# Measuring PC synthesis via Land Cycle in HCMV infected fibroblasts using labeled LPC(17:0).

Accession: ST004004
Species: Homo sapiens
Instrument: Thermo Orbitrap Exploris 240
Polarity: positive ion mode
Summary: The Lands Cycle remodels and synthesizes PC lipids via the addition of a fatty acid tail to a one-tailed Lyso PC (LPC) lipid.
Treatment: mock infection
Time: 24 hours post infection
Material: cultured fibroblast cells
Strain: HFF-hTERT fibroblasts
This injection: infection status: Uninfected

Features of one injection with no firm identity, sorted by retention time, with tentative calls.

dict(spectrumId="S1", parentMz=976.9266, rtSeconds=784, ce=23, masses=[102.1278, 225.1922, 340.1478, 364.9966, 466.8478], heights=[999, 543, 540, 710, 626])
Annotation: Tentative composition C62H122NO6+.

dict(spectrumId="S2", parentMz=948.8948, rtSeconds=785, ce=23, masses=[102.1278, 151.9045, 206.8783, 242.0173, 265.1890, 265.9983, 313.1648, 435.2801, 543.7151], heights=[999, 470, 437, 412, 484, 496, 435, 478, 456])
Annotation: Tentative composition C60H118NO6+.

dict(spectrumId="S3", parentMz=753.6515, rtSeconds=786, ce=23, masses=[208.1485, 369.3492, 385.3077, 386.3074, 524.2834, 563.6983, 753.6515], heights=[6, 6, 113, 6, 6, 6, 999], annotation=["", "", "C24H42NaO2+", "", "", "", "precursor"])
Annotation: Tentatively the lipid CE 24:3 (C51H86O2, [M+Na]+). This scan alone may not settle the call. Estimated probability 0.58.

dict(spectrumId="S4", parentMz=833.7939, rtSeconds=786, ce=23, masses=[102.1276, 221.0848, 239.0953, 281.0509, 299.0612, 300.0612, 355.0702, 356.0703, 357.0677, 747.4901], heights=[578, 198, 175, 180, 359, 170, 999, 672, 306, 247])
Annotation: No annotation.

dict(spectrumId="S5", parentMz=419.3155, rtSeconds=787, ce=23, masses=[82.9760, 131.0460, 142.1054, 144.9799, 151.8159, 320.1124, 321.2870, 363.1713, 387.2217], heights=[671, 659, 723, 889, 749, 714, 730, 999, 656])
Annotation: Tentative composition C26H43O4+. This scan alone may not settle the call. Much of the strong signal is not assigned to this ion. The spectrum may be mixed.

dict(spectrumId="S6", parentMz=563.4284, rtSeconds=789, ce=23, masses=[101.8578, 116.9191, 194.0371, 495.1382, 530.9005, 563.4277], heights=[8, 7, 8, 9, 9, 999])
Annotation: Tentative composition C32H60NaO6+. This scan alone may not settle the call.

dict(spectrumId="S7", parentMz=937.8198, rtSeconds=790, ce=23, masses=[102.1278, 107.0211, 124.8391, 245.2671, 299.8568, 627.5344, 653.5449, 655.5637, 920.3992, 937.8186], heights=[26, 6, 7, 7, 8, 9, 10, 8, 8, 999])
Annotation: Composition C59H110NaO6+; not identified further. This ion alone may not settle the call.

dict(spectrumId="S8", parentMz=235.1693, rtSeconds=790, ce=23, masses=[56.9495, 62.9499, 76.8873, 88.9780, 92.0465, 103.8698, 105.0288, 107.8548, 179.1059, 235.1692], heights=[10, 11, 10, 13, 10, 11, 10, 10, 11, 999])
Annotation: Composition C15H23O2+; not identified further. This scan alone may not settle the call.

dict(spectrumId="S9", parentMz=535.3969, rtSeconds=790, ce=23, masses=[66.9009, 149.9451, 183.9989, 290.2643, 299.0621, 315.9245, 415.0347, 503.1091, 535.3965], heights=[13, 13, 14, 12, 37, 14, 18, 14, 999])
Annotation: Likely siloxane background ion. This scan alone may not settle the call. Estimated probability 0.93.

dict(spectrumId="S10", parentMz=958.8795, rtSeconds=791, ce=23, masses=[102.1276, 272.2749, 575.5031, 603.5352, 631.5648, 659.5969, 685.6127, 687.6282, 696.9656, 910.7984], heights=[637, 64, 225, 369, 239, 999, 99, 225, 73, 70], annotation=["", "", "C37H67O4+", "C39H71O4+", "C41H75O4+", "C43H79O4+", "C45H81O4+", "C45H83O4+", "", ""])
Annotation: Tentative composition C61H116NO6+. Class: Glycerolipids. This scan alone may not settle the call. Estimated probability 0.87.

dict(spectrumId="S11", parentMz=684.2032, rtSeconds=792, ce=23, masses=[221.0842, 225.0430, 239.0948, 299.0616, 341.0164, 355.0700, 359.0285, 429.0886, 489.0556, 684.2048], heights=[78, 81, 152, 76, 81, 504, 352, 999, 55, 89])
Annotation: Likely siloxane background ion. Estimated probability 0.95.

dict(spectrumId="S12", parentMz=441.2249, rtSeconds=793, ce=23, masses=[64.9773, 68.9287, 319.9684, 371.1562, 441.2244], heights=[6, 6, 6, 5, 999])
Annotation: Tentative composition C24H34NaO6+. This ion alone may not settle the call.

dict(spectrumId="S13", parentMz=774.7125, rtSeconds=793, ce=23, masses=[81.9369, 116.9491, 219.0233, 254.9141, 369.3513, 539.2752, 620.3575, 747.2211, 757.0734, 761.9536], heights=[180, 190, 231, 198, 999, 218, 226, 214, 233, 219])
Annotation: Likely the lipid CE 26:4 (C53H88O2, [M+NH4]+).

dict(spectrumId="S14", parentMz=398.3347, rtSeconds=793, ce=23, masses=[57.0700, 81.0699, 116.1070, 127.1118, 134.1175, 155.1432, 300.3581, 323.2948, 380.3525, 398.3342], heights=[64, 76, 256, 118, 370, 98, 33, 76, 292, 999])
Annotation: Composition C24H45O4+; not identified further. The selected precursor is its M+1 isotope peak.

dict(spectrumId="S15", parentMz=413.2662, rtSeconds=793, ce=23, masses=[67.0856, 92.0698, 189.0162, 194.1114, 262.0232, 288.6978, 301.1408, 413.2661], heights=[6, 6, 8, 6, 6, 8, 86, 999], annotation=["", "", "C8H6NaO4+", "", "", "", "C16H22NaO4+", "precursor"])
Annotation: Tentatively Dioctyl Phthalate, CCCCCCCCOC(=O)c1ccccc1C(=O)OCCCCCCCC or a related isomer (C24H38O4, [M+Na]+). Class: Benzene and substituted derivatives. Estimated probability 0.61.
Candidates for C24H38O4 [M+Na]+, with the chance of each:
Dioctyl Phthalate, CCCCCCCCOC(=O)c1ccccc1C(=O)OCCCCCCCC: 61%
Diisooctyl phthalate, CC(C)CCCCCOC(=O)c1ccccc1C(=O)OCCCCCC(C)C: 14%
none of these: 25%
